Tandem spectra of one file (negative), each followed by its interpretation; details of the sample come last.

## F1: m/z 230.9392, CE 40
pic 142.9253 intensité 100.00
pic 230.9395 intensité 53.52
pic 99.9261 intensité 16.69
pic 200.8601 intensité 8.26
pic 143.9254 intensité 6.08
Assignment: Likely inorganic or metal-containing ion. The spectrum may be mixed. tR 621 s.

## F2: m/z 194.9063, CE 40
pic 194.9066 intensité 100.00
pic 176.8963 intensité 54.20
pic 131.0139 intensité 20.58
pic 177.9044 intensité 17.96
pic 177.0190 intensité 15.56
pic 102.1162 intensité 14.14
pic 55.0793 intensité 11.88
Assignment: Likely inorganic or metal-containing ion. This scan alone may not settle the call. The spectrum may be mixed. tR 628 s.

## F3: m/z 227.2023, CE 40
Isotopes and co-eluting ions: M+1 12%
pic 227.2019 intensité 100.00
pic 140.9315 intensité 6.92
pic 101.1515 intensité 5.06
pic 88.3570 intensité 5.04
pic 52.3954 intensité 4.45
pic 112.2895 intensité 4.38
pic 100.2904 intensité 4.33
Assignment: Tentative composition C14H27O2-. This scan alone may not settle the call. tR 634 s.

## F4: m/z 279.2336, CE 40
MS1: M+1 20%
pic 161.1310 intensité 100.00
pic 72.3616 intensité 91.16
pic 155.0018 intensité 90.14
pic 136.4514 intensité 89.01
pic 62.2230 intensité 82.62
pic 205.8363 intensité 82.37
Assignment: Ion formula C18H31O2-; adduct and structure open. Some main peaks are unassigned, so the spectrum may be mixed. tR 617 s.

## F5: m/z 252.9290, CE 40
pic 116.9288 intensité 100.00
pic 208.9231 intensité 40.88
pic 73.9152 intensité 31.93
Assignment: Likely inorganic or metal-containing ion. This scan alone may not settle the call. The spectrum may be mixed. tR 615 s.

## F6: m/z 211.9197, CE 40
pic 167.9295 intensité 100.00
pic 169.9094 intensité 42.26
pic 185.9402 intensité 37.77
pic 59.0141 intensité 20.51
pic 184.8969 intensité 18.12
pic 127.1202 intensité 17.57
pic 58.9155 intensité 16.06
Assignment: Likely inorganic or metal-containing ion. tR 623 s.

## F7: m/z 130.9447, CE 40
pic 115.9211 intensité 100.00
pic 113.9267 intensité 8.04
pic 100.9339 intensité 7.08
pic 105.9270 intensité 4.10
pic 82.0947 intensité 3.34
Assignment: Likely inorganic or metal-containing ion. tR 612 s.

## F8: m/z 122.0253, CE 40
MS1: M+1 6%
pic 94.0302 intensité 100.00 C5H4NO-
pic 122.0248 intensité 89.01 precursor
pic 66.0350 intensité 42.46 C4H4N-
pic 80.0916 intensité 9.47
Assignment: Ion C6H4NO2-, likely [M-H]- of C6H5NO2; structure open. tR 614 s.

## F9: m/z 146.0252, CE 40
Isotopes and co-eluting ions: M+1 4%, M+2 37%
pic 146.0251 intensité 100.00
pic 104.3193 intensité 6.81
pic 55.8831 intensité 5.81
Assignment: Tentative composition C8H4NO2-. This scan alone may not settle the call. tR 617 s.

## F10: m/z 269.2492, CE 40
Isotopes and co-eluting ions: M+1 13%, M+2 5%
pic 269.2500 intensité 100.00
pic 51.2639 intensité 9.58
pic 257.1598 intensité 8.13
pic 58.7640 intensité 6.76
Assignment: Ion formula C17H33O2-; adduct and structure open. This scan alone may not settle the call. tR 615 s.

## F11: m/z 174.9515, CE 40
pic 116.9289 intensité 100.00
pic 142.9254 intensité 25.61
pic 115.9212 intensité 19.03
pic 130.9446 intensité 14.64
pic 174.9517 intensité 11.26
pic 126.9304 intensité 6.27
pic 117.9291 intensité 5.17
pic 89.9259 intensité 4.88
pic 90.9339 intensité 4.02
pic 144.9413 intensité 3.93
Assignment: Likely inorganic or metal-containing ion. tR 623 s.

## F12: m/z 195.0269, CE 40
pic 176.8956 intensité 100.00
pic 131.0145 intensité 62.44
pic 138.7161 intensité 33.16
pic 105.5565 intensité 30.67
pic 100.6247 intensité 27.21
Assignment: Likely inorganic or metal-containing ion. This scan alone may not settle the call. The spectrum may be mixed. tR 633 s.

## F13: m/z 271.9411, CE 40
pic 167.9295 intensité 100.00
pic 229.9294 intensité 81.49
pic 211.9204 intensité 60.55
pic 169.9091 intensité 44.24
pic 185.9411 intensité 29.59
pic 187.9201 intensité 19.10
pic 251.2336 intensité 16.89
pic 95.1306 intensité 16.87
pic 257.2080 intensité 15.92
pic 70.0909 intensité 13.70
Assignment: Likely inorganic or metal-containing ion. tR 630 s.

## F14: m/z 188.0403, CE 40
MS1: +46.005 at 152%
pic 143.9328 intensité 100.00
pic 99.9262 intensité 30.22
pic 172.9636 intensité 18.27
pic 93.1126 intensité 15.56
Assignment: Likely inorganic or metal-containing ion. tR 625 s.

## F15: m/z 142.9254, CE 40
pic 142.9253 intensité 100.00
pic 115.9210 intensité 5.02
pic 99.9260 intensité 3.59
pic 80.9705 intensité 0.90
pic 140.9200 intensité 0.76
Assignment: Tentative composition C3BrN2-. This scan alone may not settle the call. tR 616 s.

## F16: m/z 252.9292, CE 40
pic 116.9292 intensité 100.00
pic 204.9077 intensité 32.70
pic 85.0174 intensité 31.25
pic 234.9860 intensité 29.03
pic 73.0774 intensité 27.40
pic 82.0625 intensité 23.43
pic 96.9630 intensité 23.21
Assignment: Likely inorganic or metal-containing ion. The spectrum may be mixed. tR 640 s.

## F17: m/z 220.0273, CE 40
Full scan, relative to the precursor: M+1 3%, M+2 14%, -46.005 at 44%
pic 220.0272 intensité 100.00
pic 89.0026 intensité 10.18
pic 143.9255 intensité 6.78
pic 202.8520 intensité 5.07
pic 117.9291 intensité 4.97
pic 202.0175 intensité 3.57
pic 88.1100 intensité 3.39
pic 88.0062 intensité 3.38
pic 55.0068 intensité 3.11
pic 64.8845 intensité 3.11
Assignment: Likely inorganic or metal-containing ion. This scan alone may not settle the call. tR 631 s.

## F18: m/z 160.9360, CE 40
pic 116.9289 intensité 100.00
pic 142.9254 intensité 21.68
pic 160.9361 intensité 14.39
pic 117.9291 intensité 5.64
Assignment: Likely inorganic or metal-containing ion. tR 611 s.

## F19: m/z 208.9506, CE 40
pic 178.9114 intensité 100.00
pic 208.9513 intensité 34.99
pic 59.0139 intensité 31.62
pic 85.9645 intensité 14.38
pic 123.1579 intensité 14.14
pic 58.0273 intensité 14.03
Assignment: Likely inorganic or metal-containing ion. This scan alone may not settle the call. The spectrum may be mixed. tR 618 s.

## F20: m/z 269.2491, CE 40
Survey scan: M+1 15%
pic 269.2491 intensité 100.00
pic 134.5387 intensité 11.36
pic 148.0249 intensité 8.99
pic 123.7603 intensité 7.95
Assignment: Ion formula C17H33O2-; adduct and structure open. This scan alone may not settle the call. tR 625 s.

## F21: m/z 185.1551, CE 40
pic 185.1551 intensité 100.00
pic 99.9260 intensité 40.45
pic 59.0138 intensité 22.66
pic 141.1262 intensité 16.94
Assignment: Ion C11H21O2-, likely [M-H]- of C11H22O2; structure open. The spectrum may be mixed. tR 613 s.

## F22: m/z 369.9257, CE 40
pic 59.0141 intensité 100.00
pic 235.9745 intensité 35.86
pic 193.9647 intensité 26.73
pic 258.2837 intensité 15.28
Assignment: Likely inorganic or metal-containing ion. tR 628 s.

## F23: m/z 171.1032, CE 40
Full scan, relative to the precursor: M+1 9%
pic 171.1031 intensité 100.00 precursor
pic 127.1135 intensité 7.65 C8H15O-
pic 140.9004 intensité 3.59
Assignment: Tentative composition C9H15O3-. tR 613 s.

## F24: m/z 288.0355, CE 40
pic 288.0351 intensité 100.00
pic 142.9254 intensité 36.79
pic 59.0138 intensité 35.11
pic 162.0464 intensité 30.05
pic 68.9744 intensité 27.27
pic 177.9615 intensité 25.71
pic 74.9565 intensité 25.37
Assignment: Likely inorganic or metal-containing ion. tR 635 s.

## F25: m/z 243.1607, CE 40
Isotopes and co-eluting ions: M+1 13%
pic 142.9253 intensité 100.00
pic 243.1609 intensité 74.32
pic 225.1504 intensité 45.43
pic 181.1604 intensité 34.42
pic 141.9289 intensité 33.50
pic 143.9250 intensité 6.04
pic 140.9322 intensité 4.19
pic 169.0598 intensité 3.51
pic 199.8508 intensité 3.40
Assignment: Ion formula C13H23O4-; adduct and structure open. tR 640 s.

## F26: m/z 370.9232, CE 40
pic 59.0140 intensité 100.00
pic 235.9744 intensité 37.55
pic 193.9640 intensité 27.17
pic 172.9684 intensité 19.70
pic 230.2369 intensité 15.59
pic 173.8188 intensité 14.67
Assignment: Likely inorganic or metal-containing ion. tR 617 s.

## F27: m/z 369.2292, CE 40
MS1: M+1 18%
pic 59.0141 intensité 100.00 C2H3O2-
pic 369.2284 intensité 78.37 precursor
pic 145.0516 intensité 21.55 C6H9O4-
pic 235.9755 intensité 17.75
pic 302.2804 intensité 16.56
pic 234.9756 intensité 15.61
Assignment: Tentative composition C20H33O6-. This scan alone may not settle the call. tR 640 s.

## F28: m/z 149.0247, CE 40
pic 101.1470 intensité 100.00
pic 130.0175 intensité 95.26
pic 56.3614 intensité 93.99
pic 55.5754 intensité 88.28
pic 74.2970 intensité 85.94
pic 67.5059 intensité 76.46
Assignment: Tentative composition C8H5O3-. This scan alone may not settle the call. Some main peaks are unassigned, so the spectrum may be mixed. tR 618 s.

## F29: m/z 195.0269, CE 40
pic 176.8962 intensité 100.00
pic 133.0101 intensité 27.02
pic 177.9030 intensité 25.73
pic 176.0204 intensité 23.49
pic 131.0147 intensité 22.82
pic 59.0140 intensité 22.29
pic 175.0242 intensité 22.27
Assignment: Likely inorganic or metal-containing ion. This scan alone may not settle the call. The spectrum may be mixed. tR 623 s.

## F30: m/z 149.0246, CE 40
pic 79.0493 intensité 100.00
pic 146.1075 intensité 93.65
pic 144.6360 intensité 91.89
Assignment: Tentative composition C8H5O3-. This scan alone may not settle the call. Some main peaks are unassigned, so the spectrum may be mixed. The spectrum may be mixed. tR 628 s.

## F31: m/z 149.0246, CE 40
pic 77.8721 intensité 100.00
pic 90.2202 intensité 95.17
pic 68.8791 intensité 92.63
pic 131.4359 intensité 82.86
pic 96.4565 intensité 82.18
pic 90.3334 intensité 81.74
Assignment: Ion formula C8H5O3-; adduct and structure open. This scan alone may not settle the call. Some main peaks are unassigned, so the spectrum may be mixed. tR 640 s.

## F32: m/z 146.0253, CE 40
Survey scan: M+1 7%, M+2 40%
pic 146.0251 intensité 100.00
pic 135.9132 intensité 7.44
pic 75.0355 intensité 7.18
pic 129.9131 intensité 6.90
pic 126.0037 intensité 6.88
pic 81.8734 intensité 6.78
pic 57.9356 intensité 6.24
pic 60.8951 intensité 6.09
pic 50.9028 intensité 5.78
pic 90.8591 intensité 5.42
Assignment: Tentative composition C8H4NO2-. This scan alone may not settle the call. tR 637 s.

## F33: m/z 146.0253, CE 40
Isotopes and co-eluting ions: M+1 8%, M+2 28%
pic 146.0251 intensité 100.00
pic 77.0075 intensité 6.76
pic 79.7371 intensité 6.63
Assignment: Tentative composition C8H4NO2-. This scan alone may not settle the call. tR 627 s.

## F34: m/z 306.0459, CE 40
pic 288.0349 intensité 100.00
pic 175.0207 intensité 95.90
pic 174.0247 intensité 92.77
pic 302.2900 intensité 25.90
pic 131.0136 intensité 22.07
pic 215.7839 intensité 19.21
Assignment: Mass differences fit H2O to 288.0349. Tentative formulas, best first: C14H10ClFN3O2-, score 0.69. The first would be C14H11ClFN3O2 as [M-H]-. If C14H10ClFN3O2-: fragment formulas: 288.0349 C14H8ClFN3O-, 174.0247 C6H6ClFN3-. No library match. tR 637 s.

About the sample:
Organism: Mus musculus
MS platform: Thermo Q Exactive HF hybrid Orbitrap
Preparation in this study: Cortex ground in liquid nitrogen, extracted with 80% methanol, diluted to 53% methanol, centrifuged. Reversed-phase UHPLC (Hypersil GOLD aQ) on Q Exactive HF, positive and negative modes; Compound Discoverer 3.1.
Material: anterior cingulate cortex
Strain: FVB129 (wild-type control for FMR1)
Genotype: wild type
This injection: chromatography: Reversed phase; Thermo Hypersil GOLD aQ (100 x 2.1mm,1.9um); treatment: WT
Title: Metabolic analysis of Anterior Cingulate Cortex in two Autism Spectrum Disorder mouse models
